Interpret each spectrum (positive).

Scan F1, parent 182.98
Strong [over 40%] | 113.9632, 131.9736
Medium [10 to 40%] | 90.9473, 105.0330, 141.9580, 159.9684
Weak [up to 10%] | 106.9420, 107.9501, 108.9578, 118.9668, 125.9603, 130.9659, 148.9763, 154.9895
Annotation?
Likely inorganic or metal-containing ion. RT = 10.0 min

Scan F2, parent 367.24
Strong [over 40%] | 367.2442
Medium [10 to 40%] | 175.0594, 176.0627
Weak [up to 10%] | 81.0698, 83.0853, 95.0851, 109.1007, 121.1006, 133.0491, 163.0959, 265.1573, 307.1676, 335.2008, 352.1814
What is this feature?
Fragments with one fitting formula: 163.0959 C7H15O4+, 133.0491 C5H9O4+, 121.1006 C9H13+, 109.1007 C8H13+, 95.0851 C7H11+, 83.0853 C6H11+, 81.0698 C6H9+. RT = 10.1 min

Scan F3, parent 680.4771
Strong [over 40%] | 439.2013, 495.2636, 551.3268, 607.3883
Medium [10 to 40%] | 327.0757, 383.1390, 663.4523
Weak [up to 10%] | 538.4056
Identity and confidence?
Unknown. RT = 10.2 min

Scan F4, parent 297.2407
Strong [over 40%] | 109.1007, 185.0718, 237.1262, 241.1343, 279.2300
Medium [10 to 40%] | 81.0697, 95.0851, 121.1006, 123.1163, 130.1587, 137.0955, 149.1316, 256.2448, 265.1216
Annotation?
Fragments with one fitting formula: 149.1316 C11H17+, 137.0955 C9H13O+, 130.1587 C8H20N+, 123.1163 C9H15+, 121.1006 C9H13+, 109.1007 C8H13+, 95.0851 C7H11+, 81.0697 C6H9+. RT = 10.2 min

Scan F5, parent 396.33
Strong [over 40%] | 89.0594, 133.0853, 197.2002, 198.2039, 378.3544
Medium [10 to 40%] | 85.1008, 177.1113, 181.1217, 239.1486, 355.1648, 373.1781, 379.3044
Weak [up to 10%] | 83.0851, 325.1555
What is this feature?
Fragments with one fitting formula: 133.0853 C6H13O3+, 89.0594 C4H9O2+, 85.1008 C6H13+, 83.0851 C6H11+. RT = 10.2 min

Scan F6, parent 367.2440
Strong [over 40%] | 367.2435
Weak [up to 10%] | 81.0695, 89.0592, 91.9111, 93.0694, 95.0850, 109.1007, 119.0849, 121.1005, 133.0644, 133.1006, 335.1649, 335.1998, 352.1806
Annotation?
Fragments with one fitting formula: 133.1006 C10H13+, 121.1005 C9H13+, 119.0849 C9H11+, 109.1007 C8H13+, 95.0850 C7H11+, 93.0694 C7H9+, 89.0592 C4H9O2+, 81.0695 C6H9+. RT = 10.3 min

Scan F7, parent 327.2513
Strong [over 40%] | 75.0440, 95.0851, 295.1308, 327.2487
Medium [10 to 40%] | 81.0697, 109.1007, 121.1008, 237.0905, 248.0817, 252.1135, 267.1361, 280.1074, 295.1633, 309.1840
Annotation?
Fragments with one fitting formula: 121.1008 C9H13+, 109.1007 C8H13+, 95.0851 C7H11+, 81.0697 C6H9+, 75.0440 C3H7O2+. RT = 10.3 min

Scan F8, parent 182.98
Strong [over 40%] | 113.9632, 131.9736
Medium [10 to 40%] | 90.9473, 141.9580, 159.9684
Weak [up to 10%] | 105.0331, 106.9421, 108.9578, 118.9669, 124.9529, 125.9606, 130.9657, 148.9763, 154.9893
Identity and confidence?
Likely inorganic or metal-containing ion. RT = 10.3 min

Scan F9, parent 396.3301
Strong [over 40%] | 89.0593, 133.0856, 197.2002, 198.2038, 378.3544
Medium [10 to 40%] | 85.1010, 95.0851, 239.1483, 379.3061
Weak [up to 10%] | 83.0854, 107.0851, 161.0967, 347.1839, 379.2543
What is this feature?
Fragments with one fitting formula: 133.0856 C6H13O3+, 107.0851 C8H11+, 95.0851 C7H11+, 89.0593 C4H9O2+, 85.1010 C6H13+, 83.0854 C6H11+. RT = 10.3 min

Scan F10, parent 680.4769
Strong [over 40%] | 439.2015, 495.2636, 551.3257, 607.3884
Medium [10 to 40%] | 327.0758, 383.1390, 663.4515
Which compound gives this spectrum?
Unassigned. RT = 10.4 min

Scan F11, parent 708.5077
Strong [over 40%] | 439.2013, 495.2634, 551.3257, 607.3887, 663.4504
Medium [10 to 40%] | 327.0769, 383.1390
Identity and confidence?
Unknown. RT = 10.4 min

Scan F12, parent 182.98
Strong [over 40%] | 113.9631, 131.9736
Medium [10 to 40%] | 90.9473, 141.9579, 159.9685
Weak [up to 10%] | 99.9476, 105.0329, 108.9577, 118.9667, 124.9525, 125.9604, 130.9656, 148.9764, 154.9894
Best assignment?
Likely inorganic or metal-containing ion. RT = 10.4 min

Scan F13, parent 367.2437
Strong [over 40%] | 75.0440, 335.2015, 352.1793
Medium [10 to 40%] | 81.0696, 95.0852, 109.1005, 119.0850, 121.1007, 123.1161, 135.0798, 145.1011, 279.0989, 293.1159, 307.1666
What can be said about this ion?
Fragments with one fitting formula: 145.1011 C11H13+, 135.0798 C9H11O+, 123.1161 C9H15+, 121.1007 C9H13+, 119.0850 C9H11+, 109.1005 C8H13+, 95.0852 C7H11+, 81.0696 C6H9+, 75.0440 C3H7O2+. RT = 10.4 min

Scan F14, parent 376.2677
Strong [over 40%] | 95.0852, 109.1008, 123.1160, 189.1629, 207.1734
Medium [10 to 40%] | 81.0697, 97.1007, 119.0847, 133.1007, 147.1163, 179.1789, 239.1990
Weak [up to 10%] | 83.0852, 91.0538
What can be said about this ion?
Fragments with one fitting formula: 147.1163 C11H15+, 133.1007 C10H13+, 123.1160 C9H15+, 119.0847 C9H11+, 109.1008 C8H13+, 97.1007 C7H13+, 95.0852 C7H11+, 91.0538 C7H7+, 83.0852 C6H11+, 81.0697 C6H9+. RT = 10.5 min

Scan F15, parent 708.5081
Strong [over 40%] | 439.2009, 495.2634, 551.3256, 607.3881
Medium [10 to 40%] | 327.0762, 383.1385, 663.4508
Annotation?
Not annotated. RT = 10.5 min

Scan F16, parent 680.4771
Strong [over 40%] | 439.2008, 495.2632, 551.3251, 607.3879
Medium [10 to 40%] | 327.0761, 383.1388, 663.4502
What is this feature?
Unknown. RT = 10.5 min

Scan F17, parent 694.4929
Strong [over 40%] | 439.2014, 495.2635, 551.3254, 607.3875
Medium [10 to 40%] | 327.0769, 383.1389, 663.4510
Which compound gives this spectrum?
No annotation. RT = 10.6 min

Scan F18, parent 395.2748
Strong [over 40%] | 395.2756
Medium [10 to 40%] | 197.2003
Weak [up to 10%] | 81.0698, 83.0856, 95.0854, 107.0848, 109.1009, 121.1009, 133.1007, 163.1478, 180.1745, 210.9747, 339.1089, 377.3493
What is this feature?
Fragments with one fitting formula: 163.1478 C12H19+, 121.1009 C9H13+, 109.1009 C8H13+, 107.0848 C8H11+, 81.0698 C6H9+. RT = 10.6 min

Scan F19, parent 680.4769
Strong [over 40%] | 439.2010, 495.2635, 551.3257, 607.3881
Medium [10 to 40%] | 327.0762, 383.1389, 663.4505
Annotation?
Not annotated. RT = 10.6 min

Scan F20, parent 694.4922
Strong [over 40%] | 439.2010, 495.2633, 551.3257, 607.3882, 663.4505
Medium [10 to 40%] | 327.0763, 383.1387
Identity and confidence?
No annotation. RT = 10.7 min

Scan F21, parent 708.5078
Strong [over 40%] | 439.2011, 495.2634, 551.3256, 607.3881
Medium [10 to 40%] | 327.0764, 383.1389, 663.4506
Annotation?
Unknown. RT = 10.7 min

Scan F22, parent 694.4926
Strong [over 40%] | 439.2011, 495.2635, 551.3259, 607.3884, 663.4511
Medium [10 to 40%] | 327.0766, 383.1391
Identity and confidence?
Unknown. RT = 10.8 min

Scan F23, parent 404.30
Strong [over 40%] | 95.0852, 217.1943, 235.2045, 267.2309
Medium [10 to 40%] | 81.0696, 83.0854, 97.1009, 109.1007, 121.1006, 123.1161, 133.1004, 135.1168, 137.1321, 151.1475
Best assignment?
Fragments with one fitting formula: 151.1475 C11H19+, 137.1321 C10H17+, 135.1168 C10H15+, 133.1004 C10H13+, 123.1161 C9H15+, 121.1006 C9H13+, 109.1007 C8H13+, 97.1009 C7H13+, 95.0852 C7H11+, 83.0854 C6H11+, 81.0696 C6H9+. RT = 10.8 min

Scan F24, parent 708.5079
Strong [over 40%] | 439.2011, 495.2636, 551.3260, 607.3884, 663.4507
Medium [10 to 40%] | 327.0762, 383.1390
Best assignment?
Not annotated. RT = 10.8 min

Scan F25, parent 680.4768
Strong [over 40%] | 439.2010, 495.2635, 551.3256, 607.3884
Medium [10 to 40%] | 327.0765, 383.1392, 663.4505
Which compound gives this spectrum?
Unassigned. RT = 10.8 min

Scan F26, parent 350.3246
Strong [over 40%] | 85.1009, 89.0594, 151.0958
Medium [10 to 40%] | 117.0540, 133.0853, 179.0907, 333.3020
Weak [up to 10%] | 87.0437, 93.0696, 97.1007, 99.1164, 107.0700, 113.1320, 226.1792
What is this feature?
Fragments with one fitting formula: 151.0958 C6H15O4+, 133.0853 C6H13O3+, 117.0540 C5H9O3+, 107.0700 C4H11O3+, 89.0594 C4H9O2+, 87.0437 C4H7O2+, 85.1009 C6H13+. RT = 10.8 min

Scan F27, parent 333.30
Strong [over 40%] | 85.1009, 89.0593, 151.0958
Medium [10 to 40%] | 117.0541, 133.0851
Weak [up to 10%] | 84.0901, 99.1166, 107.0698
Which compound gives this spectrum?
Fragments with one fitting formula: 151.0958 C6H15O4+, 133.0851 C6H13O3+, 117.0541 C5H9O3+, 107.0698 C4H11O3+, 89.0593 C4H9O2+, 85.1009 C6H13+. RT = 10.8 min

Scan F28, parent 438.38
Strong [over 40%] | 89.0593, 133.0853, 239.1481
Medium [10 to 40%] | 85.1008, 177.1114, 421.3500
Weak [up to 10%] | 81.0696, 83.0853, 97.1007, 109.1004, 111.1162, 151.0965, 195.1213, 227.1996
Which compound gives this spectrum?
Fragments with one fitting formula: 133.0853 C6H13O3+, 89.0593 C4H9O2+, 85.1008 C6H13+. RT = 10.9 min

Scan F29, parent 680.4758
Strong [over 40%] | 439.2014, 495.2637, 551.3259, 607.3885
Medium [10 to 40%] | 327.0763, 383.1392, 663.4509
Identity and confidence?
No annotation. RT = 10.9 min

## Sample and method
Source given for the study: environmental samples
Instrument: Q Exactive
Sample metadata: setting: Amazon rain-forest soil; extract: solid phase extraction (PPL), methanol; method: C18 reverse phase, positive mode, Q Exactive; material: soil dissolved organic matter
Dataset: Soil DOM
